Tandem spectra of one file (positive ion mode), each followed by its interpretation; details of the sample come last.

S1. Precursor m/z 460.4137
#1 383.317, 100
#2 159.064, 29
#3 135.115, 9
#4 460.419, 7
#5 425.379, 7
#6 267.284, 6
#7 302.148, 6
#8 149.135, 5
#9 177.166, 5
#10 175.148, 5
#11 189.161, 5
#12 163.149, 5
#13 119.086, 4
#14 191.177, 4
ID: Tentative composition C30H54NO2+. A better scan would help confirm this. Much of the strong signal is not assigned to this ion. tR 282 s.

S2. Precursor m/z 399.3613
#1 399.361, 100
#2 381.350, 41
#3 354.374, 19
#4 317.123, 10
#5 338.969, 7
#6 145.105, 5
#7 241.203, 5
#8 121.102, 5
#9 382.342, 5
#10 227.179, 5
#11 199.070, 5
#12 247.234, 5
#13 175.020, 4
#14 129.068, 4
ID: Tentative composition C28H47O+. tR 300 s.

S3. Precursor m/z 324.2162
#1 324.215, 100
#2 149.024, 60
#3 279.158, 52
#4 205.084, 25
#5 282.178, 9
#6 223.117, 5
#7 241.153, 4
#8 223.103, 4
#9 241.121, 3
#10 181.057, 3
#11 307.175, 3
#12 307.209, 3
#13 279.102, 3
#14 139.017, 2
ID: The ion is C18H30NO4+. A better scan would help confirm this. Confidence 0.96. tR 256 s.
Peaks:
- 324.215 C18H30NO4+ precursor
- 279.158 C16H23O4+ loss of C2H7N
- 149.024 C8H5O3+

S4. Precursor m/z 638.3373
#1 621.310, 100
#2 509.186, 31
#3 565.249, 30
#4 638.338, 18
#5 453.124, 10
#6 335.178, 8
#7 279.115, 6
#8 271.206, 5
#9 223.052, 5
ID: Tentative composition C33H54NO7P2+. Confidence 0.59. tR 279 s.
Structure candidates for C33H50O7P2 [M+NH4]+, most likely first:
- 0.39 CC(C)(C)c1ccc(OP2OCC3(CO2)COP(=O)(Oc2ccc(C(C)(C)C)cc2C(C)(C)C)OC3)c(C(C)(C)C)c1
- 0.61 not listed
Peaks:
- 638.338 C33H54NO7P2+ precursor
- 621.310 C33H51O7P2+ loss of NH3
- 565.249 C29H43O7P2+ loss of C4H11N
- 509.186 C25H35O7P2+
- 453.124 C21H27O7P2+
- 279.115 C15H20O3P+
- 271.206 C19H27O+
- 223.052 C11H12O3P+

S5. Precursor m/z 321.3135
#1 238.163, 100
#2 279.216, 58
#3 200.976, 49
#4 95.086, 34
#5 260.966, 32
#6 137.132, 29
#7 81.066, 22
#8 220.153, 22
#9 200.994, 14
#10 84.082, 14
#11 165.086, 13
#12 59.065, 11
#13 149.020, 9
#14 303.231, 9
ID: Small ions: 137.132 C10H17+, 95.086 C7H11+. tR 274 s.

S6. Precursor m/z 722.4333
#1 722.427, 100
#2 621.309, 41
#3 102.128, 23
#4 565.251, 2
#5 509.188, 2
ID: Ranked ion formulas (unconfirmed): C35H64NO14+ (94% of fragment height). Small ions: 102.128 C6H16N+. tR 283 s.

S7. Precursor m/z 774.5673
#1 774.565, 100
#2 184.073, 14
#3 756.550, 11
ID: Likely the lipid PC 34:2;O (C42H80NO9P, [M+H]+). Confidence 0.81. tR 262 s.
Peaks:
- 774.565 C42H81NO9P+ precursor
- 756.550 C42H79NO8P+ loss of H2O
- 184.073 C5H15NO4P+

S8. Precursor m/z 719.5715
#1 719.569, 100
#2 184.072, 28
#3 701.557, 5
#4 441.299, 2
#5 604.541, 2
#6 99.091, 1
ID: Likely formula C39H79N2O7P ([M+H]+, ion C39H80N2O7P+). Confidence 0.95. tR 285 s.
Peaks:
- 719.569 C39H80N2O7P+ precursor
- 701.557 C39H78N2O6P+ loss of H2O
- 604.541 C35H75NO4P+
- 441.299 C21H46O7P+
- 184.072 C9H12O4+•
- 99.091 C5H11N2+

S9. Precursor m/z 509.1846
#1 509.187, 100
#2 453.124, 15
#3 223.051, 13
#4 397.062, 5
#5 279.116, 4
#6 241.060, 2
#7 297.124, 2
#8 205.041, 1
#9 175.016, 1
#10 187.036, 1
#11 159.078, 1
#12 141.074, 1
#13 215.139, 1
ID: Likely metal adduct ion. Confidence 0.66. tR 284 s.

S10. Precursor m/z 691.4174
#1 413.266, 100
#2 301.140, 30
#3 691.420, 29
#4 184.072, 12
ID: Likely formula C40H60O8 ([M+Na]+, ion C40H60NaO8+). Confidence 0.75. tR 301 s.
Peaks:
- 691.420 C40H60NaO8+ precursor
- 413.266 C24H38NaO4+
- 301.140 C16H22NaO4+
- 184.072 C9H12O4+•

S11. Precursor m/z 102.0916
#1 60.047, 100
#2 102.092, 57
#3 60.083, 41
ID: Tentative composition C5H12NO+. tR 299 s.

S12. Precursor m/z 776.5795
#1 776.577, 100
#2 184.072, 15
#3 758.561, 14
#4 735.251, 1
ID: Tentative composition C42H83NO9P+. Another ion of the same compound would help confirm this. tR 283 s.

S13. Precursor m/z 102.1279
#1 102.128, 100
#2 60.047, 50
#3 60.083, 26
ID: Tentative composition C6H16N+. tR 269 s.

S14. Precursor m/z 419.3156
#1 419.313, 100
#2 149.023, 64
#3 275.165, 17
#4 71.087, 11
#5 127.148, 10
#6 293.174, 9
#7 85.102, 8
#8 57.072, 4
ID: [M+H]+ of C26H42O4; probably Diisononyl phthalate, CC(C)CCCCCCOC(=O)c1ccccc1C(=O)OCCCCCCC(C)C or a near isomer. Confidence 0.76. tR 293 s.
Structure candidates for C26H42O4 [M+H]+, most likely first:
- 0.76 Diisononyl phthalate, CC(C)CCCCCCOC(=O)c1ccccc1C(=O)OCCCCCCC(C)C
- 0.08 Bis(3,5,5-trimethylhexyl) phthalate, CC(CCOC(=O)c1ccccc1C(=O)OCCC(C)CC(C)(C)C)CC(C)(C)C
- 0.16 not listed
Peaks:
- 419.313 C26H43O4+ precursor
- 293.174 C17H25O4+
- 275.165 C17H23O3+
- 149.023 C8H5O3+
- 127.148 C9H19+
- 85.102 C6H13+

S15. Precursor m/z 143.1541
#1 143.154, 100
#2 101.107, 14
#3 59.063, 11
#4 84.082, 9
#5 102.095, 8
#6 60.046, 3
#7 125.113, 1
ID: Likely formula C8H18N2 ([M+H]+, ion C8H19N2+). Class: Organonitrogen compounds. Confidence 0.87. tR 271 s.
Structure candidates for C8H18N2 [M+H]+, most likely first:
- 0.06 N,N'-di(propan-2-yl)ethene-1,2-diamine, CC(C)NC=CNC(C)C
- 0.06 N,N'-di(propan-2-yl)ethanimidamide, CC(=NC(C)C)NC(C)C
- 0.88 not listed
Peaks:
- 143.154 C8H19N2+ precursor
- 101.107 C5H13N2+ loss of C3H6
- 84.082 C5H10N+ loss of C3H9N

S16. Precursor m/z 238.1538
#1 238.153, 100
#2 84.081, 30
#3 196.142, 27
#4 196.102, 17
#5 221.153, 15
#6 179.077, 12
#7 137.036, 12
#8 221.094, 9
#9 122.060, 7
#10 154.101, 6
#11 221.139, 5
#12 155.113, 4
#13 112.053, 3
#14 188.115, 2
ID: Small ions: 122.060 C7H8NO+, 84.081 C5H10N+. tR 302 s.

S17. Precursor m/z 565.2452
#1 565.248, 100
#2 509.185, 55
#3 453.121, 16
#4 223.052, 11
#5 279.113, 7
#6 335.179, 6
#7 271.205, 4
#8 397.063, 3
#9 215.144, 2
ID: Tentative composition C29H43O7P2+. Confidence 0.58. tR 284 s.
Peaks:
- 565.248 C29H43O7P2+ precursor
- 509.185 C25H35O7P2+ loss of C4H8
- 453.121 C21H27O7P2+
- 271.205 C19H27O+
- 223.052 C11H12O3P+
- 215.144 C15H19O+

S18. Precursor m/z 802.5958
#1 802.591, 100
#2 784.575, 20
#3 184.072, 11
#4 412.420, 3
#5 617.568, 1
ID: Tentative composition C44H85NO9P+. A better scan would help confirm this. tR 277 s.

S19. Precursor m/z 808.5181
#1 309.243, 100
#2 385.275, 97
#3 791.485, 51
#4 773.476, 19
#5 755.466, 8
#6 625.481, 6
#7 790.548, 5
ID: Tentative composition C44H75NO10P+. tR 265 s.
Peaks:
- 791.485 C44H72O10P+ loss of NH3
- 773.476 C44H70O9P+ loss of H2O + NH3
- 755.466 C44H68O8P+ loss of 2 H2O + NH3
- 385.275 C25H37O3+
- 309.243 C19H33O3+

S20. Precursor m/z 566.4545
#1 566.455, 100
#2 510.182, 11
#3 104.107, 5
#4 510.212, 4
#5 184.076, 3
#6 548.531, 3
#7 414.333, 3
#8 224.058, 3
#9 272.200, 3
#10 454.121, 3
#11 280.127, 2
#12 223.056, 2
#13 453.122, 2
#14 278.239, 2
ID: Tentative composition C30H65NO6P+. tR 279 s.

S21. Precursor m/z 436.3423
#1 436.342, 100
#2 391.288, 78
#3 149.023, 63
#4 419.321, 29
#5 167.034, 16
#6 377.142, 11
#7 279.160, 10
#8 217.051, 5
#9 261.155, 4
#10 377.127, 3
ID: The ion is C26H46NO4+. A better scan would help confirm this. tR 305 s.

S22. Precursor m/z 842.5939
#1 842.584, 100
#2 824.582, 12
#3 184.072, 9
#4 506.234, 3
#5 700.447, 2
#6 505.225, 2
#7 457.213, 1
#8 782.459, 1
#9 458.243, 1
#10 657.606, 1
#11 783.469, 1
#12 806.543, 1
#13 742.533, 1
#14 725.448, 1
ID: Tentative composition C46H85NO10P+. Confidence 0.55. tR 283 s.
Peaks:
- 842.584 C46H85NO10P+ precursor
- 824.582 C46H83NO9P+ loss of H2O
- 457.213 C26H34O5P+
- 184.072 C9H12O4+•

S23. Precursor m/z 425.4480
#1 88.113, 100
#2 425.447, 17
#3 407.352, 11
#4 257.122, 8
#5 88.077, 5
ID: Ranked ion formulas (unconfirmed): C27H57N2O+ (47% of fragment height). Small ions: 88.113 C5H14N+. tR 272 s.

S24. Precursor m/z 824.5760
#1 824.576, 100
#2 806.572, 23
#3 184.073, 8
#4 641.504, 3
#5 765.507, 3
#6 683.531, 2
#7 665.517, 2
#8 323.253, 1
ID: Tentative composition C46H83NO9P+. Confidence 0.59. tR 270 s.
Peaks:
- 824.576 C46H83NO9P+ precursor
- 806.572 C46H81NO8P+ loss of H2O
- 765.507 C43H74O9P+ loss of C3H9N
- 665.517 C43H69O5+
- 641.504 C41H70O3P+
- 184.073 C5H15NO4P+

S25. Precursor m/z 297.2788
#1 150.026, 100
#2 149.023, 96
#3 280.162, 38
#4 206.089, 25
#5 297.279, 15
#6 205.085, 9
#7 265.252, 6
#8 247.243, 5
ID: Tentative composition C19H37O2+. Another ion of the same compound would help confirm this. Much of the strong signal is not assigned to this ion. tR 292 s.

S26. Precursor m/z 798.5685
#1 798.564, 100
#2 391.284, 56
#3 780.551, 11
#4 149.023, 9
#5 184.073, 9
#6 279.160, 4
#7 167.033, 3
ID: A weak lead: PC 36:4;O, C44H80NO9P, [M+H]+. A better scan would help confirm this. Confidence 0.66. tR 263 s.
Peaks:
- 798.564 C44H81NO9P+ precursor
- 780.551 C44H79NO8P+ loss of H2O
- 391.284 C24H39O4+
- 279.160 C16H23O4+
- 184.073 C5H15NO4P+
- 167.033 C8H7O4+
- 149.023 C8H5O3+

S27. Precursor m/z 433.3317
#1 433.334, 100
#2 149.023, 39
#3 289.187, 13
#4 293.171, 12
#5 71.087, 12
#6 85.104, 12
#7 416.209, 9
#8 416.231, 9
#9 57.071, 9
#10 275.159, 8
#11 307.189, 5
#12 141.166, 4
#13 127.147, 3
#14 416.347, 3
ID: The ion is C27H45O4+. A better scan would help confirm this. tR 303 s.

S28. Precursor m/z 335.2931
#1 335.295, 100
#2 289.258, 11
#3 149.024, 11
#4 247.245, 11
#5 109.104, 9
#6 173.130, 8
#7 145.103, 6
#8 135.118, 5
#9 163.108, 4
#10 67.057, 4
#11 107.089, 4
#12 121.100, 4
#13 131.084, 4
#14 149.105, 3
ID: Tentative composition C22H39O2+. A better scan would help confirm this. tR 307 s.

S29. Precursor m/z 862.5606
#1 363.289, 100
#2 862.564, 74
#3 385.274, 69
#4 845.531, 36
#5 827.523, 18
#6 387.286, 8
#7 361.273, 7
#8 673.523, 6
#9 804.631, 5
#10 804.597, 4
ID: Tentative composition C48H81NO10P+. tR 304 s.
Peaks:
- 862.564 C48H81NO10P+ precursor
- 845.531 C48H78O10P+ loss of NH3
- 827.523 C48H76O9P+ loss of H2O + NH3
- 385.274 C25H37O3+
- 363.289 C23H39O3+
- 361.273 C23H37O3+

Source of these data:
Source: Homo sapiens
Treatment: BSA-oleate
Dose: 200 µM oleate for 24 h
Genotype: PPP1R3B knockdown (shRNA)
Medium: delipidated serum DMEM
Strain: HuH-7_Lok
Material: HuH-7_Lok liver cell line cells
Study: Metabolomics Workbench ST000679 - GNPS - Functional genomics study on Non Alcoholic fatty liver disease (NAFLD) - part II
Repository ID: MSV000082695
